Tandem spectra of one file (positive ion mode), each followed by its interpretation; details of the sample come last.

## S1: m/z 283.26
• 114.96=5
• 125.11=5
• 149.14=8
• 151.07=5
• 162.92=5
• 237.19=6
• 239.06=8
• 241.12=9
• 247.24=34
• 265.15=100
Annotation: Tentative composition C18H35O2+. The call may need more than this one scan. tR 81.6 min. CE 35.

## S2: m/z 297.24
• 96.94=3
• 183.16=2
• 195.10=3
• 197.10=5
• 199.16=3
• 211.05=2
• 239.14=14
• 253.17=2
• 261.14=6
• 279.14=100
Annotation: Tentative composition C18H33O3+. The call may need more than this one scan. tR 81.9 min. CE 35.

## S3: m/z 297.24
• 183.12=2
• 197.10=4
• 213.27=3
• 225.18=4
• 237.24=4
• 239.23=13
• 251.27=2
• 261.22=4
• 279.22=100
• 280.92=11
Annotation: Tentative composition C18H33O3+. A better scan would help confirm this. tR 82.3 min. CE 35.

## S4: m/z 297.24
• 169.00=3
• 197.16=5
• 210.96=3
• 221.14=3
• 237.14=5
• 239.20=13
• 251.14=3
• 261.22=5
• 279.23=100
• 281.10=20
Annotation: Tentative composition C18H33O3+. tR 82.3 min. CE 35.

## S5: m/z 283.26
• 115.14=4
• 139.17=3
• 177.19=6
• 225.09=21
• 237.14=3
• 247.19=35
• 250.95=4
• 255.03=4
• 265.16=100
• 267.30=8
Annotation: Tentative composition C18H35O2+. A better scan would help confirm this. tR 82.6 min. CE 35.

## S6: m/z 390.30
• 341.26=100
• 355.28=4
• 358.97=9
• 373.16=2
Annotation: Tentative composition C24H40NO3+. A better scan would help confirm this. tR 83.0 min. CE 35.

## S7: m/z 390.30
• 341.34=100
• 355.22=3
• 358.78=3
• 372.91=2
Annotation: Tentative composition C24H40NO3+. A better scan would help confirm this. tR 83.1 min. CE 35.

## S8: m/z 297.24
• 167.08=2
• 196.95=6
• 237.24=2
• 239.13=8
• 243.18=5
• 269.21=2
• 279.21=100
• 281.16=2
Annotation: Ion formula C18H33O3+; adduct and structure open. A better scan would help confirm this. tR 83.1 min. CE 35.

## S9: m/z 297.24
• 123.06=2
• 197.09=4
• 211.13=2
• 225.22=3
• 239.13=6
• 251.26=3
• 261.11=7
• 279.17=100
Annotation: Ion formula C18H33O3+; adduct and structure open. A better scan would help confirm this. tR 83.2 min. CE 35.

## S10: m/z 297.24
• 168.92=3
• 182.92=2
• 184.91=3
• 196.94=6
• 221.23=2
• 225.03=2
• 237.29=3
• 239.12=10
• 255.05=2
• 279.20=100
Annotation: Tentative composition C18H33O3+. A better scan would help confirm this. tR 83.5 min. CE 35.

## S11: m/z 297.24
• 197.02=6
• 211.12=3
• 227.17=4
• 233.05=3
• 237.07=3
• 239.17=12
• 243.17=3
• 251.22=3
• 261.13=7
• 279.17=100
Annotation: Tentative composition C18H33O3+. A better scan would help confirm this. tR 83.6 min. CE 35.

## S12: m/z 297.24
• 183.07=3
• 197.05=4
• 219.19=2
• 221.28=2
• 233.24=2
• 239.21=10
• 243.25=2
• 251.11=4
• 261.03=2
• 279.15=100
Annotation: Tentative composition C18H33O3+. A better scan would help confirm this. tR 84.3 min. CE 35.

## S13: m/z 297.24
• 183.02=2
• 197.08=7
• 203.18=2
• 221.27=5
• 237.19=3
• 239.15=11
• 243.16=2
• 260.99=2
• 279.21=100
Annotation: Tentative composition C18H33O3+. A better scan would help confirm this. tR 84.4 min. CE 35.

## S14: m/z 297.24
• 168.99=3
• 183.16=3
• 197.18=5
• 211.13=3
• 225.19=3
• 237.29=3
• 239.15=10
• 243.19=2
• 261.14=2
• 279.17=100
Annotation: Tentative composition C18H33O3+. A better scan would help confirm this. tR 84.8 min. CE 35.

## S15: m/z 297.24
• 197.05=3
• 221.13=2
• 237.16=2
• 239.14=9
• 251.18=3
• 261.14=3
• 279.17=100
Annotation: Tentative composition C18H33O3+. A better scan would help confirm this. tR 84.8 min. CE 35.

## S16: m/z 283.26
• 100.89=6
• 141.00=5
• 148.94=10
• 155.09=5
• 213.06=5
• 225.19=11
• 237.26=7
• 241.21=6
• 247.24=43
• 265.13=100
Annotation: Tentative composition C18H35O2+. A better scan would help confirm this. tR 84.8 min. CE 35.

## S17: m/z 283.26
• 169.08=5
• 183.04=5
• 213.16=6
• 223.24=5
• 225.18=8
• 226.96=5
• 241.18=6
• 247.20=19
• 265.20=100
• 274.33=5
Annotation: Tentative composition C18H35O2+. A better scan would help confirm this. tR 85.0 min. CE 35.

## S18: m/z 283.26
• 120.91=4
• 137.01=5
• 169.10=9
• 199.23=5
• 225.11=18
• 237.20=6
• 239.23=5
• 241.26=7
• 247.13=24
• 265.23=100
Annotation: Tentative composition C18H35O2+. A better scan would help confirm this. The spectrum may be mixed. tR 85.3 min. CE 35.

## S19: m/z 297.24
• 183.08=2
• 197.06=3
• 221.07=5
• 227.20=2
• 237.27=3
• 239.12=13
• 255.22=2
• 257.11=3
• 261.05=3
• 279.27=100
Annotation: Tentative composition C18H33O3+. A better scan would help confirm this. tR 87.3 min. CE 35.

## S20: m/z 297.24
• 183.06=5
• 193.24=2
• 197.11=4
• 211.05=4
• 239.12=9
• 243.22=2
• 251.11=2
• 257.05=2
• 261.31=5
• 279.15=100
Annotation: Tentative composition C18H33O3+. A better scan would help confirm this. tR 87.3 min. CE 35.

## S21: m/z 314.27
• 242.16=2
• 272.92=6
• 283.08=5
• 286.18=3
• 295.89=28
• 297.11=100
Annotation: Tentative composition C18H36NO3+. Another ion of the same compound would help confirm this. tR 87.3 min. CE 35.

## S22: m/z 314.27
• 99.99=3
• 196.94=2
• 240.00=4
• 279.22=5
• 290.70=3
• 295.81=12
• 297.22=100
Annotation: Tentative composition C18H36NO3+. Another ion of the same compound would help confirm this. tR 87.4 min. CE 35.

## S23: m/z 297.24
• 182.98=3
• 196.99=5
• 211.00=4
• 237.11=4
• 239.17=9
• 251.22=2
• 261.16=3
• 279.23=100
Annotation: Tentative composition C18H33O3+. tR 87.7 min. CE 35.

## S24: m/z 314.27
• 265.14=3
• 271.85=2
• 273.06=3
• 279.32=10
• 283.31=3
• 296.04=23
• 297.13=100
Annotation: Tentative composition C18H36NO3+. Another ion of the same compound would help confirm this. tR 87.7 min. CE 35.

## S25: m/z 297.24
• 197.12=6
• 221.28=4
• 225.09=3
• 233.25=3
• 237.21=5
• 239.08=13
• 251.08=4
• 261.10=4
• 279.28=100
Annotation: Tentative composition C18H33O3+. A better scan would help confirm this. tR 87.8 min. CE 35.

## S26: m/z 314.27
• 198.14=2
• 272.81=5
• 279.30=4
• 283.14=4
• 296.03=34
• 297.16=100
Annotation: Tentative composition C18H36NO3+. Another ion of the same compound would help confirm this. tR 87.8 min. CE 35.

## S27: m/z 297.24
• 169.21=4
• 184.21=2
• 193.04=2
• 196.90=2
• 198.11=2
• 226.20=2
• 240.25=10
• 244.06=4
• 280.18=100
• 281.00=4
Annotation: Tentative composition C18H33O3+. A better scan would help confirm this. tR 87.8 min. CE 35.

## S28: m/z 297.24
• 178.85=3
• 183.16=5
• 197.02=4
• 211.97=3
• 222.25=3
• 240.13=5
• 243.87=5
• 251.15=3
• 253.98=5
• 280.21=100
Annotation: Tentative composition C18H33O3+. A better scan would help confirm this. tR 87.8 min. CE 35.

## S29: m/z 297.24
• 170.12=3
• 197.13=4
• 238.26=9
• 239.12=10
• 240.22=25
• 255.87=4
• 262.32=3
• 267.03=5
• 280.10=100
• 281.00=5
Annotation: Ion formula C18H33O3+; adduct and structure open. A better scan would help confirm this. tR 90.2 min. CE 35.

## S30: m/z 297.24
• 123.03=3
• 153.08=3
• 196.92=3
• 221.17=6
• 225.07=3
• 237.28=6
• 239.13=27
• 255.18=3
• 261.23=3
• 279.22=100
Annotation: Ion formula C18H33O3+; adduct and structure open. A better scan would help confirm this. tR 90.3 min. CE 35.

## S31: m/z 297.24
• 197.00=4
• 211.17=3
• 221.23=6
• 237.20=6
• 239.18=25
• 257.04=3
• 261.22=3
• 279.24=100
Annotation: Ion formula C18H33O3+; adduct and structure open. A better scan would help confirm this. tR 90.4 min. CE 35.

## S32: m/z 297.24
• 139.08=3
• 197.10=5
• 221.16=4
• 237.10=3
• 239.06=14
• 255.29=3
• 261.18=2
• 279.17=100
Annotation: Tentative composition C18H33O3+. A better scan would help confirm this. tR 90.8 min. CE 35.

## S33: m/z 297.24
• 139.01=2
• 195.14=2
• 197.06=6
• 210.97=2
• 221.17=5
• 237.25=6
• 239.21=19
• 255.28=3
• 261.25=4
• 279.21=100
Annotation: Tentative composition C18H33O3+. A better scan would help confirm this. tR 90.8 min. CE 35.

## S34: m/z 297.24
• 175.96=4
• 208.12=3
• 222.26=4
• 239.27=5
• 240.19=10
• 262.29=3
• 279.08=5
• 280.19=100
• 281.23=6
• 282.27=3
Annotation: Ion formula C18H33O3+; adduct and structure open. A better scan would help confirm this. tR 91.1 min. CE 35.

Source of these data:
Acquired on: LTQ-FT (Thermo Fisher Scientific)
This injection: blank injection
Dataset: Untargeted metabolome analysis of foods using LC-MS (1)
